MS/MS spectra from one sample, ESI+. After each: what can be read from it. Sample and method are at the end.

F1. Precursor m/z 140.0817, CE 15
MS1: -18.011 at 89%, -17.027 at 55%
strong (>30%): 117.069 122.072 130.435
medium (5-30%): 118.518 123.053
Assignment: Mass differences fit H2O to 122.072. C6H10N3O+; most likely C6H9N3O as [M+H]+. No structure assigned. It comes off at 718 s.

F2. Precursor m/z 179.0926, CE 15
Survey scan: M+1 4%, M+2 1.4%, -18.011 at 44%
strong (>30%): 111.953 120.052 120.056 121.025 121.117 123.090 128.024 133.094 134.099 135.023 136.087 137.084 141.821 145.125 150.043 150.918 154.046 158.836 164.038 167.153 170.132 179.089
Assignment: Mass differences fit HNCO to 136.087. Best ion formula, uncertain: C8H11N4O+. This ion alone may not settle the call. Some main peaks are unassigned, so the spectrum may be mixed. It comes off at 755 s.

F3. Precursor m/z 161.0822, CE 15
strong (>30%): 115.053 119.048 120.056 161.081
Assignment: Best ion formula, uncertain: C8H9N4+. (p = 0.83) The spectrum may be mixed. It comes off at 757 s.

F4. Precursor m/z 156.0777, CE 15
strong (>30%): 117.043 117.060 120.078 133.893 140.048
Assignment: Best ion formula, uncertain: C6H10N3O2+. A better scan would help confirm this. Some main peaks are unassigned, so the spectrum may be mixed. The spectrum may be mixed. It comes off at 775 s.

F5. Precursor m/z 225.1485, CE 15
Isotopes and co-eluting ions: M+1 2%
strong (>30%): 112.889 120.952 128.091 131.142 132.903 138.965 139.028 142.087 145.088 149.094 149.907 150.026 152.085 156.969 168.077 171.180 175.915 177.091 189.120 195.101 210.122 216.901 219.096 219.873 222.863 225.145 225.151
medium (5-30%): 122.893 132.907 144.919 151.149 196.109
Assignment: Mass differences fit C2H2O3 to 151.149. Best ion formula, uncertain: C13H21O3+. The call may need more than this one scan. Some main peaks are unassigned, so the spectrum may be mixed. It comes off at 900 s.

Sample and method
Mass spectrometer: Waters SYNAPT G2-S
